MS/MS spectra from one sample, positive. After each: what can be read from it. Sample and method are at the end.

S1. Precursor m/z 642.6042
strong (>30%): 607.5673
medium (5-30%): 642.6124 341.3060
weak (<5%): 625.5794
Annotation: Best ion formula, uncertain: C39H80NO5+. tR 8.9 min.
Annotated peaks: 607.5673: C39H75O4+; 341.3060: C21H41O3+

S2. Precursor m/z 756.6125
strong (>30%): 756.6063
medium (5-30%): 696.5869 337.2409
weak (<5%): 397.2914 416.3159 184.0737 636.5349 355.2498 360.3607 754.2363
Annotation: Neutral losses: C2H4O2 to 696.5869. Ranked ion formulas (unconfirmed): C47H82NO6+, score 0.21. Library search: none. tR 9.3 min.

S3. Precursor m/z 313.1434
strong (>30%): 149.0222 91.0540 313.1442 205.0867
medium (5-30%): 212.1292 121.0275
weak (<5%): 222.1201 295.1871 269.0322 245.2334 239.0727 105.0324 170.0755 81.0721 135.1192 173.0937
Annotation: [M+H]+ of C19H20O4; probably Benzyl butyl phthalate, CCCCOC(=O)c1ccccc1C(=O)OCc1ccccc1 or a near isomer. Likely class: Benzene and substituted derivatives. tR 8.5 min.
Possible structures for C19H20O4 [M+H]+ (probability): 45% Benzyl butyl phthalate, CCCCOC(=O)c1ccccc1C(=O)OCc1ccccc1; 55% something else
Annotated peaks: 313.1442: C19H21O4+ (precursor); 205.0867: C12H13O3+; 149.0222: C8H5O3+; 121.0275: C7H5O2+; 91.0540: C7H7+

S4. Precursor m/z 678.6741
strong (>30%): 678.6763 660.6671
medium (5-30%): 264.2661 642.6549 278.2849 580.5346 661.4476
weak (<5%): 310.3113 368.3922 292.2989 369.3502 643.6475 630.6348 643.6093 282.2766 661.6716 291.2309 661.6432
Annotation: A weak lead: Cer 44:1;O2, C44H87NO3, [M+H]+. tR 9.1 min.
Annotated peaks: 678.6763: C44H88NO3+ (precursor); 660.6671: C44H86NO2+; 642.6549: C44H84NO+; 278.2849: C19H36N+

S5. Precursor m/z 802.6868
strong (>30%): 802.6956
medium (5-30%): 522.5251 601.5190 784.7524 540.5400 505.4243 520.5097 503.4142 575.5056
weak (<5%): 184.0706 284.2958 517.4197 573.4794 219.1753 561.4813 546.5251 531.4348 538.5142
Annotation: Best ion formula, uncertain: C50H92NO6+. tR 9.5 min.
Annotated peaks: 802.6956: C50H92NO6+ (precursor); 601.5190: C39H69O4+; 575.5056: C37H67O4+; 546.5251: C36H68NO2+; 522.5251: C34H68NO2+; 520.5097: C34H66NO2+; 505.4243: C32H57O4+; 284.2958: C18H38NO+; 219.1753: C15H23O+

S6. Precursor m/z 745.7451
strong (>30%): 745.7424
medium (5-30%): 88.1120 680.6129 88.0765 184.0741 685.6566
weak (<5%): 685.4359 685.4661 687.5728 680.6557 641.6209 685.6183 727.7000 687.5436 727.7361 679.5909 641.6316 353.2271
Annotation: Low-mass fragments fit 88.1120 C5H14N+, 88.0765 C4H10NO+. No formula scored well. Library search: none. tR 9.2 min.

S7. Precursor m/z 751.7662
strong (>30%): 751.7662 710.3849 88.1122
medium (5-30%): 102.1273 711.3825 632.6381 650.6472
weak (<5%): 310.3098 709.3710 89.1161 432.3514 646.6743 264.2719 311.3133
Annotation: Low-mass fragments fit 102.1273 C6H16N+, 88.1122 C5H14N+. No formula scored well. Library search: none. tR 8.9 min.

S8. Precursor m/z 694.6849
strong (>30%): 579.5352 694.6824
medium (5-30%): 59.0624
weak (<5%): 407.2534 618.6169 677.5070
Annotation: Reads as inorganic or metal-containing ion. tR 8.7 min.

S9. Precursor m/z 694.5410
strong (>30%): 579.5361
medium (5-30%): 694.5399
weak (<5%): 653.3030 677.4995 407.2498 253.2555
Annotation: Ranked ion formulas (unconfirmed): C44H72NO5+, score 0.19. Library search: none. tR 8.4 min.

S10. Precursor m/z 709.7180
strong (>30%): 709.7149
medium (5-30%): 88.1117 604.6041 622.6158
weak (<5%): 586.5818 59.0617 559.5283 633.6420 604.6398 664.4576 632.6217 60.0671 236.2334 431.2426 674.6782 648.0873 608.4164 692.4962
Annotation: Low-mass fragments fit 88.1117 C5H14N+. Ranked ion formulas (unconfirmed): C45H93N2O3+, score 0.11. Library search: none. tR 8.5 min.

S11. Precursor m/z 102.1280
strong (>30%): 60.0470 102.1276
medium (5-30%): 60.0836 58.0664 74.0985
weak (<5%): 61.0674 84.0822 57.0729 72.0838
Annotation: Best ion formula, uncertain: C6H16N+. Some main peaks are unassigned, so the spectrum may be mixed. tR 9.9 min.

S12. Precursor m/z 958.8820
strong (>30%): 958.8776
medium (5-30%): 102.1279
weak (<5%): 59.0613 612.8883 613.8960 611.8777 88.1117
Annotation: Best ion formula, uncertain: C61H116NO6+. tR 10.4 min.

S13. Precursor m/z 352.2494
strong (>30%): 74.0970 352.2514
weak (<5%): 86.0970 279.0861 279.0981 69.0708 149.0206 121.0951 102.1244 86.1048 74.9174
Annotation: Best ion formula, uncertain: C20H34NO4+. This scan alone may not settle the call. tR 8.5 min.
Annotated peaks: 352.2514: C20H34NO4+ (precursor); 74.0970: C4H12N+

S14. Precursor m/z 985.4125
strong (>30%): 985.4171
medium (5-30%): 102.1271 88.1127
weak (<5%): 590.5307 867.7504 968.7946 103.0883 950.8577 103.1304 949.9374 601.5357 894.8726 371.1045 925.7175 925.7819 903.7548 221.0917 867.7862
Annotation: Low-mass fragments fit 102.1271 C6H16N+, 88.1127 C5H14N+. No formula scored well. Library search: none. tR 10.5 min.

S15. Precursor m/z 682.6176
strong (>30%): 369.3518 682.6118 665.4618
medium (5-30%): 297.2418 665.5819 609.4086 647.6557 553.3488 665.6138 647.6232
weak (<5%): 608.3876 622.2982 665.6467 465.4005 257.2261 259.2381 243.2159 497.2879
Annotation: Probably CE 18:2;O, C45H76O3, as [M+NH4]+. This scan alone may not settle the call. tR 9.6 min.
Annotated peaks: 682.6118: C45H80NO3+ (precursor); 665.5819: C45H77O3+; 369.3518: C27H45+; 297.2418: C18H33O3+

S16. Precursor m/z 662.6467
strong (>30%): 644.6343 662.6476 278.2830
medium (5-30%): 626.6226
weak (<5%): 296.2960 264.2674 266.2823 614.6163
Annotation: A weak lead: Cer 43:2;O2, C43H83NO3, [M+H]+. tR 8.6 min.
Annotated peaks: 662.6476: C43H84NO3+ (precursor); 644.6343: C43H82NO2+; 626.6226: C43H80NO+; 296.2960: C19H38NO+; 278.2830: C19H36N+

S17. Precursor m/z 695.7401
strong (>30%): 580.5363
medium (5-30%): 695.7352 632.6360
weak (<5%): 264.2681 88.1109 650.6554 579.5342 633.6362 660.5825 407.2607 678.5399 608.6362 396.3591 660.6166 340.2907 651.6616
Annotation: Reads as inorganic or metal-containing ion. tR 8.9 min.

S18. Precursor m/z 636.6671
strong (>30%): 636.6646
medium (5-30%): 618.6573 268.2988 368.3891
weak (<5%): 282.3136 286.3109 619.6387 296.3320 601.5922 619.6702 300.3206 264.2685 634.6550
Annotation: [M+H]+ of C42H85NO2; a weak lead is N-[(2S,3R)-3-hydroxyoctadecan-2-yl]tetracosanamide, CCCCCCCCCCCCCCCCCCCCCCCC(=O)NC(C)C(O)CCCCCCCCCCCCCCC or something close to it. tR 9.2 min.
Possible structures for C42H85NO2 [M+H]+ (probability): 53% N-[(2S,3R)-3-hydroxyoctadecan-2-yl]tetracosanamide, CCCCCCCCCCCCCCCCCCCCCCCC(=O)NC(C)C(O)CCCCCCCCCCCCCCC; 5% N-(1-hydroxyoctadecan-2-yl)tetracosanamide, CCCCCCCCCCCCCCCCCCCCCCCC(=O)NC(CO)CCCCCCCCCCCCCCCC; 42% something else
Annotated peaks: 636.6646: C42H86NO2+ (precursor); 619.6387: C42H83O2+; 618.6573: C42H84NO+; 368.3891: C24H50NO+; 296.3320: C20H42N+; 286.3109: C18H40NO+; 282.3136: C19H40N+; 268.2988: C18H38N+

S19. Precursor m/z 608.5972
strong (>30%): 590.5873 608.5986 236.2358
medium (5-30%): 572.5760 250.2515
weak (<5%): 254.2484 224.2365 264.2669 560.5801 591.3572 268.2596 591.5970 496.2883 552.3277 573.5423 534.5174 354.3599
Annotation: A weak lead: Cer 39:1;O2, C39H77NO3, [M+H]+. tR 8.3 min.
Annotated peaks: 608.5986: C39H78NO3+ (precursor); 590.5873: C39H76NO2+; 572.5760: C39H74NO+; 254.2484: C16H32NO+; 250.2515: C17H32N+; 236.2358: C16H30N+

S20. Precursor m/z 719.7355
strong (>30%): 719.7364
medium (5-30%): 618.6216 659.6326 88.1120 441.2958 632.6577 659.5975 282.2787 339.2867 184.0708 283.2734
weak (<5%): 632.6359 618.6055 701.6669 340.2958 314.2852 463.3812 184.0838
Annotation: Low-mass fragments fit 88.1120 C5H14N+. No formula scored well. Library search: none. tR 8.6 min.

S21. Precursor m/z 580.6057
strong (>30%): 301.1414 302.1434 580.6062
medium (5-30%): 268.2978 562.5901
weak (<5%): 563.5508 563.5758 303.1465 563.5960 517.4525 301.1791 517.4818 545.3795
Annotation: Likely formula C38H77NO2 ([M+H]+, ion C38H78NO2+). Some main peaks are unassigned, so the spectrum may be mixed. tR 8.5 min.

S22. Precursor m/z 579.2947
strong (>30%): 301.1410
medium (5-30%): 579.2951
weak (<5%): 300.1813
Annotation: Best ion formula, uncertain: C32H44NaO8+. tR 8.4 min.

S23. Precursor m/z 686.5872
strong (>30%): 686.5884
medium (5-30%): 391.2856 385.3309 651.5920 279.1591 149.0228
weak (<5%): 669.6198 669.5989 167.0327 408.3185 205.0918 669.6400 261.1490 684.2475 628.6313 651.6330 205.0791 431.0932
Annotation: Best ion formula, uncertain: C42H81KNO3+. Another ion of the same compound would help confirm this. tR 8.5 min.

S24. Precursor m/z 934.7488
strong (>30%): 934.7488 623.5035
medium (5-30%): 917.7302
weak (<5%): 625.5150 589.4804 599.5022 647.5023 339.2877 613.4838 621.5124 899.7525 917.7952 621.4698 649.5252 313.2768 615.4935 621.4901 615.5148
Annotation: Likely formula C59H96O7 ([M+NH4]+, ion C59H100NO7+). Likely class: Glycerolipids. tR 9.6 min.
Annotated peaks: 934.7488: C59H100NO7+ (precursor); 647.5023: C43H67O4+; 625.5150: C41H69O4+; 623.5035: C41H67O4+; 599.5022: C39H67O4+; 589.4804: C37H65O5+; 339.2877: C21H39O3+

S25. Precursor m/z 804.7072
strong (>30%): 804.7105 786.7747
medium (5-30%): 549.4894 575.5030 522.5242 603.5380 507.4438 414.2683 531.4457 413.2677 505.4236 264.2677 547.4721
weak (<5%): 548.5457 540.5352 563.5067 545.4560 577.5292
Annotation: Best ion formula, uncertain: C50H94NO6+. tR 9.8 min.
Annotated peaks: 804.7105: C50H94NO6+ (precursor); 575.5030: C37H67O4+; 549.4894: C35H65O4+; 547.4721: C35H63O4+; 545.4560: C35H61O4+; 540.5352: C34H70NO3+; 522.5242: C34H68NO2+; 505.4236: C32H57O4+; 413.2677: C26H37O4+; 264.2677: C18H34N+

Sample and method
Organism or sample type: Homo sapiens
Sample metadata: clinical group: Normoglycemic; neuropathy: Neuropathy; method: reversed-phase LC-MS QTOF positive mode; material: plasma
Title: Metabolomics Workbench ST000744 - GNPS - Metabolomics of intensive weight management clinic (IWMC) weight loss
